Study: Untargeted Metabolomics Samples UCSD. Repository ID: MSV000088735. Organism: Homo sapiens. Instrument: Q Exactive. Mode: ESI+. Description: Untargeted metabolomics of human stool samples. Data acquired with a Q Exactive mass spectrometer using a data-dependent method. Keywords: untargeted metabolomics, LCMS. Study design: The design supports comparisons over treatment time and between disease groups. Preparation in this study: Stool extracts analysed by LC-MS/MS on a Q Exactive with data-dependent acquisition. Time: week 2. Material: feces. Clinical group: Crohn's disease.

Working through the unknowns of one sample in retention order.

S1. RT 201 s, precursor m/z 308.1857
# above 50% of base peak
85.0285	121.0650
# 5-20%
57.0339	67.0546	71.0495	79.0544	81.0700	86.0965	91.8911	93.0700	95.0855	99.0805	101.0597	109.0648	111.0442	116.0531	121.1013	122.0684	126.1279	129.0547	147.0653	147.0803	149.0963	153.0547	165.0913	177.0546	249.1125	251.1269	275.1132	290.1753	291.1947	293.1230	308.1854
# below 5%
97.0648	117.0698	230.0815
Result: Tentatively the lipid CAR 10:4 (C17H25NO4, [M+H]+). (p = 0.78).
Peaks:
  308.1854 = C17H26NO4+ (precursor)
  290.1753 = C17H24NO3+ loss of H2O
  249.1125 = C14H17O4+ loss of C3H9N
  177.0546 = C10H9O3+ loss of C7H17NO
  165.0913 = C10H13O2+ loss of C7H13NO2
  153.0547 = C8H9O3+ loss of C9H17NO
  149.0963 = C10H13O+ loss of C7H13NO3
  147.0803 = C10H11O+ loss of C7H15NO3
  147.0653 = C6H11O4+ loss of C11H15N
  129.0547 = C6H9O3+ loss of C11H17NO
  126.1279 = C8H16N+ loss of C9H10O4
  121.1013 = C9H13+ loss of C8H13NO4
  121.0650 = C8H9O+ loss of C9H17NO3
  117.0698 = C9H9+ loss of C8H17NO4
  111.0442 = C6H7O2+ loss of C11H19NO2
  109.0648 = C7H9O+ loss of C10H17NO3
  101.0597 = C5H9O2+
  99.0805 = C6H11O+
  97.0648 = C6H9O+
  95.0855 = C7H11+
  93.0700 = C7H9+
  86.0965 = C5H12N+
  85.0285 = C4H5O2+
  81.0700 = C6H9+
  79.0544 = C6H7+
  71.0495 = C4H7O+
  67.0546 = C5H7+
  57.0339 = C3H5O+

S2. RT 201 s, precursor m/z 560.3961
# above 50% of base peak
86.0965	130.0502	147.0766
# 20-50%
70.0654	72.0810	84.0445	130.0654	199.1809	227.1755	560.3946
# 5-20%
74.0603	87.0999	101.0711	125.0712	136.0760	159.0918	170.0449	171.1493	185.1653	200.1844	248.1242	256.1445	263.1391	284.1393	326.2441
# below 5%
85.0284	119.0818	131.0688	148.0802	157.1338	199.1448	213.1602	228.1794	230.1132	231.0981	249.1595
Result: Fragments with one fitting formula: 171.1493 C9H19N2O+, 170.0449 C7H8NO4+, 159.0918 C10H11N2+, 147.0766 C5H11N2O3+, 136.0760 C8H10NO+, 130.0654 C9H8N+, 130.0502 C5H8NO3+, 125.0712 C6H9N2O+, 101.0711 C4H9N2O+, 86.0965 C5H12N+, 84.0445 C4H6NO+, 74.0603 C3H8NO+, 72.0810 C4H10N+, 70.0654 C4H8N+. Formula: undetermined. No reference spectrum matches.

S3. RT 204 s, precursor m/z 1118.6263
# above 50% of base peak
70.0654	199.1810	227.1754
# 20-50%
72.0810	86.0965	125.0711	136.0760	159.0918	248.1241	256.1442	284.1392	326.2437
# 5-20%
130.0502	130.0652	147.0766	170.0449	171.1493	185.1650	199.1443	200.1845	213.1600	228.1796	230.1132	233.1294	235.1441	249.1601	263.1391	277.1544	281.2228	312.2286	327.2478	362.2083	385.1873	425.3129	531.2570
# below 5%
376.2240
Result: Tentative composition C56H84N11O13+. Likely class: Polypeptides. (p = 0.77).
Peaks:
  326.2437 = C17H32N3O3+
  312.2286 = C16H30N3O3+
  284.1392 = C16H18N3O2+
  281.2228 = C16H29N2O2+
  277.1544 = C15H21N2O3+
  263.1391 = C14H19N2O3+
  256.1442 = C15H18N3O+
  249.1601 = C14H21N2O2+
  248.1241 = C9H18N3O5+
  235.1441 = C13H19N2O2+
  233.1294 = C13H17N2O2+
  230.1132 = C9H16N3O4+
  227.1754 = C12H23N2O2+
  213.1600 = C11H21N2O2+
  199.1810 = C11H23N2O+
  199.1443 = C10H19N2O2+
  185.1650 = C10H21N2O+
  171.1493 = C9H19N2O+
  170.0449 = C7H8NO4+
  159.0918 = C10H11N2+
  147.0766 = C5H11N2O3+
  136.0760 = C8H10NO+
  130.0652 = C9H8N+
  130.0502 = C5H8NO3+
  125.0711 = C6H9N2O+
  86.0965 = C5H12N+
  72.0810 = C4H10N+
  70.0654 = C4H8N+

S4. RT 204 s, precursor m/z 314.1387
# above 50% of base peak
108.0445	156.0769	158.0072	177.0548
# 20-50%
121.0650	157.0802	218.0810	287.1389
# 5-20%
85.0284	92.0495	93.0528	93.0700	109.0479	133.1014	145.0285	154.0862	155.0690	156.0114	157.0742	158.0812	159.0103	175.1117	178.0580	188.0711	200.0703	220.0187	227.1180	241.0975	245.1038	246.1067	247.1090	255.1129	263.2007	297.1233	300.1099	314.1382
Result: Ion formula C18H20NO4+; adduct and structure open.

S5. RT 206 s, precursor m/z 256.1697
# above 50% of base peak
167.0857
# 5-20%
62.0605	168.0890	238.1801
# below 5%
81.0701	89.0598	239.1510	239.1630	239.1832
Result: Tentative composition C17H22NO+. Likely class: Benzene and substituted derivatives. (p = 0.70).
Peaks:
  167.0857 = C13H11+ loss of C4H11NO
  62.0605 = C2H8NO+ loss of C15H14

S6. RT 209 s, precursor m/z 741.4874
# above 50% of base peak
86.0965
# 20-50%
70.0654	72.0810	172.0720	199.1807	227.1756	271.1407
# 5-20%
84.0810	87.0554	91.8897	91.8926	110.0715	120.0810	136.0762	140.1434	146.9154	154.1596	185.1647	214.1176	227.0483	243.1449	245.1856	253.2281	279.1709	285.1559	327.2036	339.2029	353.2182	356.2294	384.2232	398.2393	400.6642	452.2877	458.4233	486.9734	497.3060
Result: Fragments with one fitting formula: 172.0720 C6H10N3O3+, 154.1596 C10H20N+, 140.1434 C9H18N+, 136.0762 C8H10NO+, 120.0810 C8H10N+, 110.0715 C5H8N3+, 87.0554 C3H7N2O+, 86.0965 C5H12N+, 84.0810 C5H10N+, 72.0810 C4H10N+, 70.0654 C4H8N+. Tentative formulas, best first: C35H65N8O9+ (score 0.11, explains 92%). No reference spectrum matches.

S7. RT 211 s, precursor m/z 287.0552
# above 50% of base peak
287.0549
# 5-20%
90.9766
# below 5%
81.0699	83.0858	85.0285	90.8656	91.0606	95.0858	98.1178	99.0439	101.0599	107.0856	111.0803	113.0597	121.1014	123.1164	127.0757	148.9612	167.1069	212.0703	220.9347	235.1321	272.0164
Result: Likely inorganic or metal-containing ion. This scan alone may not settle the call. (p = 0.78)

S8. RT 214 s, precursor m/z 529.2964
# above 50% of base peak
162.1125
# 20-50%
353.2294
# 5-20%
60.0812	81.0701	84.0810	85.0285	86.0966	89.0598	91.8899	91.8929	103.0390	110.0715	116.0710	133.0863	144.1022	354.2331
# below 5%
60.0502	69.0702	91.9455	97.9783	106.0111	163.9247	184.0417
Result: Fragments with one fitting formula: 162.1125 C7H16NO3+, 144.1022 C7H14NO2+, 133.0863 C6H13O3+, 116.0710 C5H10NO2+, 110.0715 C5H8N3+, 103.0390 C4H7O3+, 89.0598 C4H9O2+, 86.0966 C5H12N+, 85.0285 C4H5O2+, 84.0810 C5H10N+, 81.0701 C6H9+, 60.0812 C3H10N+. Formula: undetermined. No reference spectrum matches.

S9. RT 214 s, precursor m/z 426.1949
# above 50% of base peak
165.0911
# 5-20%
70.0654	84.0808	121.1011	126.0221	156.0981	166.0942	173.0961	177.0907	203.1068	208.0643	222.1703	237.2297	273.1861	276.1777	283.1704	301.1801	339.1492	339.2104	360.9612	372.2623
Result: Ion C21H32NO6S+, likely [M+H]+ of C21H31NO6S; structure open. This scan alone may not settle the call. (p = 0.77).
Peaks:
  301.1801 = C19H25O3+ loss of C2H7NO3S
  283.1704 = C19H23O2+ loss of C2H9NO4S
  276.1777 = C17H26NS+ loss of C4H6O6
  273.1861 = C18H25O2+ loss of C3H7NO4S
  222.1703 = C10H24NO4+
  208.0643 = C7H14NO4S+
  203.1068 = C13H15O2+
  177.0907 = C11H13O2+
  173.0961 = C12H13O+
  165.0911 = C10H13O2+
  126.0221 = C2H8NO3S+
  121.1011 = C9H13+
  84.0808 = C5H10N+
  70.0654 = C4H8N+

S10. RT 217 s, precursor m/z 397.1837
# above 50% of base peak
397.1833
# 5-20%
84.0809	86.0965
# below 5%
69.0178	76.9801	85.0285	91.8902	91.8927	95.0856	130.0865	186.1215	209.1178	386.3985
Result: Fragments with one fitting formula: 130.0865 C6H12NO2+, 95.0856 C7H11+, 86.0965 C5H12N+, 85.0285 C4H5O2+, 84.0809 C5H10N+. Formula: undetermined. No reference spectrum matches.

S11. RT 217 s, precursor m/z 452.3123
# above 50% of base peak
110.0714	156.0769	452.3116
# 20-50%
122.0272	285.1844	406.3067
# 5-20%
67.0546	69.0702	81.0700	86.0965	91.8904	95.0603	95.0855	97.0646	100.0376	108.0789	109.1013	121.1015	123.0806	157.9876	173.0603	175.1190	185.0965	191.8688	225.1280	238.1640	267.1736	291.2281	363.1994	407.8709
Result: Ion C24H42N3O5+, likely [M+H]+ of C24H41N3O5; structure open. (p = 0.80).
Candidates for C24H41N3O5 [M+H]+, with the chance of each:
  O=C(O)CCCCCCCCCCCCCCCCC(=O)NC(Cc1cnc[nH]1)C(=O)O (in silico) (11%)
  none of these (89%)
Peaks:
  452.3116 = C24H42N3O5+ (precursor)
  406.3067 = C23H40N3O3+ loss of CH2O2
  291.2281 = C14H31N2O4+ loss of C10H11NO
  225.1280 = C16H17O+
  185.0965 = C13H13O+
  173.0603 = C11H9O2+
  156.0769 = C6H10N3O2+
  123.0806 = C8H11O+
  121.1015 = C9H13+
  110.0714 = C5H8N3+
  109.1013 = C8H13+
  97.0646 = C6H9O+
  95.0855 = C7H11+
  95.0603 = C5H7N2+
  86.0965 = C5H12N+
  81.0700 = C6H9+
  69.0702 = C5H9+
  67.0546 = C5H7+

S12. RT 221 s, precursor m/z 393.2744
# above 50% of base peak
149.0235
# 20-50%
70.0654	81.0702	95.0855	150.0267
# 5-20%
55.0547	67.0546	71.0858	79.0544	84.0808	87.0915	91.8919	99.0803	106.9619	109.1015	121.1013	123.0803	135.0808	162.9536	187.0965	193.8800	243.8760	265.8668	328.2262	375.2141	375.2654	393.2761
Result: Tentative composition C22H37N2O4+. (p = 0.57).
Peaks:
  393.2761 = C22H37N2O4+ (precursor)
  375.2654 = C22H35N2O3+ loss of H2O
  187.0965 = C9H15O4+
  149.0235 = C8H5O3+
  135.0808 = C9H11O+
  123.0803 = C8H11O+
  121.1013 = C9H13+
  109.1015 = C8H13+
  99.0803 = C6H11O+
  95.0855 = C7H11+
  87.0915 = C4H11N2+
  84.0808 = C5H10N+
  81.0702 = C6H9+
  79.0544 = C6H7+
  71.0858 = C5H11+
  70.0654 = C4H8N+
  67.0546 = C5H7+
  55.0547 = C4H7+

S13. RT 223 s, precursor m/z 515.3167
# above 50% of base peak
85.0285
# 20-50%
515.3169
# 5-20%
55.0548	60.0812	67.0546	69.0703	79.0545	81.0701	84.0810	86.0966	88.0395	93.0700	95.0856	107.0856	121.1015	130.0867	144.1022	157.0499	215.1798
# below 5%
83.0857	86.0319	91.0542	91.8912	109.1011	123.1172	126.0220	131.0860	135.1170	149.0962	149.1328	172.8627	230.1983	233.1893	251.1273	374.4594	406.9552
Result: Fragments with one fitting formula: 157.0499 C7H9O4+, 144.1022 C7H14NO2+, 130.0867 C6H12NO2+, 121.1015 C9H13+, 107.0856 C8H11+, 95.0856 C7H11+, 93.0700 C7H9+, 88.0395 C3H6NO2+, 86.0966 C5H12N+, 85.0285 C4H5O2+, 84.0810 C5H10N+, 81.0701 C6H9+, 79.0545 C6H7+, 69.0703 C5H9+, 67.0546 C5H7+, 60.0812 C3H10N+, 55.0548 C4H7+. Formula: undetermined. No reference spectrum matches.

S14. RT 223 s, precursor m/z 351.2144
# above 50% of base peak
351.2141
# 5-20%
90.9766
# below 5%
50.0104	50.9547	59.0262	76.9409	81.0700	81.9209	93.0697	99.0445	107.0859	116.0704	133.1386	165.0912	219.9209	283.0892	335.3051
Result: Ion formula C18H32NaO5+; adduct and structure open. Another ion of the same compound would help confirm this.

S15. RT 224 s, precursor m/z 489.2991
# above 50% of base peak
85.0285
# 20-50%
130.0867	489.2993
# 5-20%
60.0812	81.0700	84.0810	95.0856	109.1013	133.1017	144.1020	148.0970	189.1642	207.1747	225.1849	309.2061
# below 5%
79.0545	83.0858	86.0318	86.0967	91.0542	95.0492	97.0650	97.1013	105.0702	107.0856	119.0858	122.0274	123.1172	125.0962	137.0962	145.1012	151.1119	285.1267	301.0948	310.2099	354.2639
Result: Fragments with one fitting formula: 148.0970 C6H14NO3+, 144.1020 C7H14NO2+, 133.1017 C10H13+, 130.0867 C6H12NO2+, 109.1013 C8H13+, 95.0856 C7H11+, 85.0285 C4H5O2+, 84.0810 C5H10N+, 81.0700 C6H9+, 60.0812 C3H10N+. Tentative formulas, best first: C24H45N2O6S+ (score 0.45, explains 100%). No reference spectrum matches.

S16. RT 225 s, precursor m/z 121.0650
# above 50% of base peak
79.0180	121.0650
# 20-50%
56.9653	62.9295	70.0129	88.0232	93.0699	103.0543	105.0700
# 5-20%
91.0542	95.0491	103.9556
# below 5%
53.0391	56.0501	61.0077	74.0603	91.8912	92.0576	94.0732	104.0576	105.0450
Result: Ion formula C8H9O+; adduct and structure open.
